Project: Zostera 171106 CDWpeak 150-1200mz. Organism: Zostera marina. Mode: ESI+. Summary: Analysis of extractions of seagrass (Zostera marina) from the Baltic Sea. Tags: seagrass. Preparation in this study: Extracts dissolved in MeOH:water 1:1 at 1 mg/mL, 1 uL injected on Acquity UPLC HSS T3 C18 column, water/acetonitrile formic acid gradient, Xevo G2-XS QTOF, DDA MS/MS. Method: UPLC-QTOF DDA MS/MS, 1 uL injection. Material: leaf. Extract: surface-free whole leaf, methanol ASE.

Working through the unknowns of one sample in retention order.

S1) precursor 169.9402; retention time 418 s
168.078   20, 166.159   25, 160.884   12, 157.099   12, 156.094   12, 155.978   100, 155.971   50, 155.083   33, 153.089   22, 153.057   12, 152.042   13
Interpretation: Likely inorganic or metal-containing ion. This scan alone may not settle the call.

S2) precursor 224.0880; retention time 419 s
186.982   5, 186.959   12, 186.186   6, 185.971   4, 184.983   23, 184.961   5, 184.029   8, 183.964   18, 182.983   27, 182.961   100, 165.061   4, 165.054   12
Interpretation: Likely inorganic or metal-containing ion.

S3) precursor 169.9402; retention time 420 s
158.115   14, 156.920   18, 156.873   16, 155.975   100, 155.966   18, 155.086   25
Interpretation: Likely inorganic or metal-containing ion.

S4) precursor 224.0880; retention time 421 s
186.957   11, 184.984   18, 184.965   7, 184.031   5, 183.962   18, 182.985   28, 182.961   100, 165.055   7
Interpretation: Likely inorganic or metal-containing ion.

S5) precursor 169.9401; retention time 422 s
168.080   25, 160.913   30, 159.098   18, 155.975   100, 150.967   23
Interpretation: Likely inorganic or metal-containing ion.

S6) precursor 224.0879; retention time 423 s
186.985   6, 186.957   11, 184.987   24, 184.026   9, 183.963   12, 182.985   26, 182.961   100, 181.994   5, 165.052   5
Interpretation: Likely inorganic or metal-containing ion.

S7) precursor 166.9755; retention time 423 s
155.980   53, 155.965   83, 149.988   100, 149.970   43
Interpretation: Likely inorganic or metal-containing ion.

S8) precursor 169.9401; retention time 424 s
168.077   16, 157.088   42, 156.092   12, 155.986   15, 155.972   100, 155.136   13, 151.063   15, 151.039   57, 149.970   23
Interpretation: Likely inorganic or metal-containing ion. This scan alone may not settle the call.

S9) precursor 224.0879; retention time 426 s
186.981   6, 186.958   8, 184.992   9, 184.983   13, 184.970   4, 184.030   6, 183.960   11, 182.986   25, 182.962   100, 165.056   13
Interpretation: Likely inorganic or metal-containing ion.

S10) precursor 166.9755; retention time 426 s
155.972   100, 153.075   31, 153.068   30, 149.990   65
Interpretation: Likely inorganic or metal-containing ion. This scan alone may not settle the call.

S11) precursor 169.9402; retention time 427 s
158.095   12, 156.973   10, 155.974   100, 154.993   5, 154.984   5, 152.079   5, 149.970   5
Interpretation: Likely inorganic or metal-containing ion.

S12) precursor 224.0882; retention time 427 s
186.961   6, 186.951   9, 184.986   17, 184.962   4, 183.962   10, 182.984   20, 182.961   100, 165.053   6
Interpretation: Likely inorganic or metal-containing ion.

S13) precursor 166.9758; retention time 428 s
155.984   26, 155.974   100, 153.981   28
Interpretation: Likely inorganic or metal-containing ion.

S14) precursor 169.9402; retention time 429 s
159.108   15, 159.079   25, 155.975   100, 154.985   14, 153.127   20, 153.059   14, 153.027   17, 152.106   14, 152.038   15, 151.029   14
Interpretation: Likely inorganic or metal-containing ion. This scan alone may not settle the call.

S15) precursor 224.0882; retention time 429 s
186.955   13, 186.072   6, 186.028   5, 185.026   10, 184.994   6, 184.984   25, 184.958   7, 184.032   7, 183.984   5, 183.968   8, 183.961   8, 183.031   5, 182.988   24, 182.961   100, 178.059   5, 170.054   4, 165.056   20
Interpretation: Likely inorganic or metal-containing ion.

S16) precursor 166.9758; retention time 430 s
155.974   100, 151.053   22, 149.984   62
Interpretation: Likely inorganic or metal-containing ion. This scan alone may not settle the call.

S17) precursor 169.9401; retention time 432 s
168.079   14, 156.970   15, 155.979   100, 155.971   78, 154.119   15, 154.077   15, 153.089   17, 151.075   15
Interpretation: Likely inorganic or metal-containing ion. This scan alone may not settle the call.

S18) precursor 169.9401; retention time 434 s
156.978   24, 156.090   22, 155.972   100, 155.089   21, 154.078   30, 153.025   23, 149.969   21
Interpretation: Likely inorganic or metal-containing ion. This scan alone may not settle the call.

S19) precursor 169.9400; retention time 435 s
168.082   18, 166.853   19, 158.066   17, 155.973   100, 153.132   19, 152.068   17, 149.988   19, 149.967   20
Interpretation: Likely inorganic or metal-containing ion. This scan alone may not settle the call.
